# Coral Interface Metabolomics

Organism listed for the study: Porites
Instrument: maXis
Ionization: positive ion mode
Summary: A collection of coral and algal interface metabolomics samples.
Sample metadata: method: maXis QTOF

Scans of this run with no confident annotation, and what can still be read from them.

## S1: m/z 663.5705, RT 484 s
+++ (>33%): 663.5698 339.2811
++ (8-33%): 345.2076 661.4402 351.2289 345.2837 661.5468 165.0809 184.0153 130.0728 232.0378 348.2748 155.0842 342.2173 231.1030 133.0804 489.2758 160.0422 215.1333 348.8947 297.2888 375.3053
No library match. Formula: undetermined.

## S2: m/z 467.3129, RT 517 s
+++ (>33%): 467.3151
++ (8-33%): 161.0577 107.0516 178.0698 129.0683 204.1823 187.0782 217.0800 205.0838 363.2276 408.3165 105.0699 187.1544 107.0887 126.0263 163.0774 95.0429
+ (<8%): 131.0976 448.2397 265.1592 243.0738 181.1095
Best ion formula, uncertain: C28H44NaO4+.

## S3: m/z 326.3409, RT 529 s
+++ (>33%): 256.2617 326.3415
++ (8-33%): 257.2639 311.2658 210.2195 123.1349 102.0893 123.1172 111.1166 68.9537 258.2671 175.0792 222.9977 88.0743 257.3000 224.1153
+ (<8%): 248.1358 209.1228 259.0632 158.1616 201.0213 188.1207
Ion formula C21H44NO+; adduct and structure open.

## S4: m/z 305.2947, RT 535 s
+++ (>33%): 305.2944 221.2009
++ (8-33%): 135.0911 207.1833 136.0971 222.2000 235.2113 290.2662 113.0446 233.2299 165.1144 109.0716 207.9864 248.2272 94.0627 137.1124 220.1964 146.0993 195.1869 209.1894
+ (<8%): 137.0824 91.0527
Best ion formula, uncertain: C20H37N2+.

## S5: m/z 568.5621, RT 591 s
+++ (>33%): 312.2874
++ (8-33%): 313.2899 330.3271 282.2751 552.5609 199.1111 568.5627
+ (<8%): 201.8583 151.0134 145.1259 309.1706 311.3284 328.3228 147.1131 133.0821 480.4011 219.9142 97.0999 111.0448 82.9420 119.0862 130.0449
Best ion formula, uncertain: C36H74NO3+. This scan alone may not settle the call.

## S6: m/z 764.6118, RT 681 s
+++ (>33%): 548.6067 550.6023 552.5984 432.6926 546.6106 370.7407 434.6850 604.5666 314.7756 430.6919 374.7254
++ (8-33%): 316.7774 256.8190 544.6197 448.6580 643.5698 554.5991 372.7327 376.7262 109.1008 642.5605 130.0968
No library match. Formula: undetermined.

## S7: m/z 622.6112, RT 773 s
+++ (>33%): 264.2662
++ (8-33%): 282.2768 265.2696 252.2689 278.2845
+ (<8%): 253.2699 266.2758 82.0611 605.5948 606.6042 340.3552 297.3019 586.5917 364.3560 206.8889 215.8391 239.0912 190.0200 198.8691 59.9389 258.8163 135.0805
Ion formula C40H80NO3+; adduct and structure open.
